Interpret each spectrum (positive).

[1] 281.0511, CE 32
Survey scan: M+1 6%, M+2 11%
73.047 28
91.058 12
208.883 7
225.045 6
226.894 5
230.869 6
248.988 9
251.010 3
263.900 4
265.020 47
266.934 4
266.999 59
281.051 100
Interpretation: Likely siloxane background ion. RT 31 s.

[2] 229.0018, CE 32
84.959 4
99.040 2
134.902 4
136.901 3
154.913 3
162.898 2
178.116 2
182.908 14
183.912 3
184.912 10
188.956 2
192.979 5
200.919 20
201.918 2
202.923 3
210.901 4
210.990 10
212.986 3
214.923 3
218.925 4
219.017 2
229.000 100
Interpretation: Likely inorganic or metal-containing ion. The spectrum may be mixed. RT 31 s.

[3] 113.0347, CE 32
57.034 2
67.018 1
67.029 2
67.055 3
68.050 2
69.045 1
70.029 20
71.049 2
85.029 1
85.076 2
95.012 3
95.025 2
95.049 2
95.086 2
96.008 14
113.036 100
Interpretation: Likely Uracil, O=c1cc[nH]c(=O)[nH]1 or a close isomer (C4H4N2O2, [M+H]+). The spectrum may be mixed. RT 31 s.
Structure candidates for C4H4N2O2 [M+H]+, most likely first: Uracil, O=c1cc[nH]c(=O)[nH]1, p=40% | something else, p=60%
Assigned peaks: 96.008 C4H2NO2+ | 95.025 C4H3N2O+ | 70.029 C3H4NO+ | 69.045 C3H5N2+ | 67.029 C3H3N2+ | 57.034 C3H5O+

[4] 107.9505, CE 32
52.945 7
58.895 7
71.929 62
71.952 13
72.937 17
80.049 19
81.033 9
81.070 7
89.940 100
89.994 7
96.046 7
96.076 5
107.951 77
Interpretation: Likely inorganic or metal-containing ion. The spectrum may be mixed. RT 31 s.

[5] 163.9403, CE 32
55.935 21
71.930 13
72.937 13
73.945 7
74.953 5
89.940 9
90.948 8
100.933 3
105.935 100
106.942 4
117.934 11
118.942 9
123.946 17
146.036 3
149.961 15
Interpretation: Likely inorganic or metal-containing ion. The spectrum may be mixed. RT 32 s.

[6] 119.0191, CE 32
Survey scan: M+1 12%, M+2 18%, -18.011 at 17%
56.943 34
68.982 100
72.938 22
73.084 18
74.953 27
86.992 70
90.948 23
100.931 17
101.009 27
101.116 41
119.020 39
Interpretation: Likely inorganic or metal-containing ion. RT 32 s.

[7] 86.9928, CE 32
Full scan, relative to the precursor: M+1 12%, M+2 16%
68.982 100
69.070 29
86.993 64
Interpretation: Likely inorganic or metal-containing ion. A better scan would help confirm this. RT 32 s.

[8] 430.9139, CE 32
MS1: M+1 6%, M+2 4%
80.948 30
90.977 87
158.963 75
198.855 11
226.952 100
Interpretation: Likely salt cluster ion: C6H6O12Na7+. RT 36 s.

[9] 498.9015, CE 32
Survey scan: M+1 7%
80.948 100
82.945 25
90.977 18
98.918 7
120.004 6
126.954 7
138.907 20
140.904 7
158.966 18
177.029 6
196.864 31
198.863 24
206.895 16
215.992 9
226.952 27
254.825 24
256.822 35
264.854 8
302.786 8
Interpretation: Likely inorganic or metal-containing ion. RT 36 s.

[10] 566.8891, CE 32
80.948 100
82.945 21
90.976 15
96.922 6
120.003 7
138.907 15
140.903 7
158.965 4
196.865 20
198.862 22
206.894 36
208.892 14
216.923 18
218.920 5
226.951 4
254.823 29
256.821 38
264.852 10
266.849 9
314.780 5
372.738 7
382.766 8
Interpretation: Likely inorganic or metal-containing ion. The spectrum may be mixed. RT 36 s.

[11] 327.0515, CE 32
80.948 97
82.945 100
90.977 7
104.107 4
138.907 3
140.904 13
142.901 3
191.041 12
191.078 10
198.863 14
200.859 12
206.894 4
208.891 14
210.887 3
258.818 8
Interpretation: Likely inorganic or metal-containing ion. The spectrum may be mixed. RT 36 s.

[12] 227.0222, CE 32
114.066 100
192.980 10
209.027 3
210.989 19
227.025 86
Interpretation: Likely inorganic or metal-containing ion. A better scan would help confirm this. RT 39 s.

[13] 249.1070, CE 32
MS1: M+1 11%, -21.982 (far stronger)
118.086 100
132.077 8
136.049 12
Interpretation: Tentatively Creatinine, CN1CC(=O)NC1=N (C4H7N3O, [2M+Na]+). Another ion of the same compound would help confirm this. RT 41 s.
Assigned peaks: 136.049 C4H7N3NaO+ | 132.077 C4H10N3O2+ | 118.086 C5H12NO2+

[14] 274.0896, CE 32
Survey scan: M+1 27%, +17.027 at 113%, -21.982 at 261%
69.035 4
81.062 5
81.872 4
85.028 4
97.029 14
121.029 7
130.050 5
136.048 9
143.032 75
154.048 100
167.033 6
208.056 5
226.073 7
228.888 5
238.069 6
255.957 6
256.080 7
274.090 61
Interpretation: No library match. No confident formula. Low-mass fragments fit 97.029 C5H5O2+. RT 42 s.

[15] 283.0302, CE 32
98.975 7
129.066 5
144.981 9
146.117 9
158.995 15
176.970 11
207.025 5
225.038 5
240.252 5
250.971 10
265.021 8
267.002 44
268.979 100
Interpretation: Tentative composition C7H13KN2NaO6+. Another ion of the same compound would help confirm this. Some main peaks are unassigned, so the spectrum may be mixed. The spectrum may be mixed. RT 42 s.

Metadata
Sample origin: Homo sapiens
MS platform: Thermo Q Exactive HF-X Orbitrap
Run type: standard
Material: NIST SRM 1950 blood plasma
Run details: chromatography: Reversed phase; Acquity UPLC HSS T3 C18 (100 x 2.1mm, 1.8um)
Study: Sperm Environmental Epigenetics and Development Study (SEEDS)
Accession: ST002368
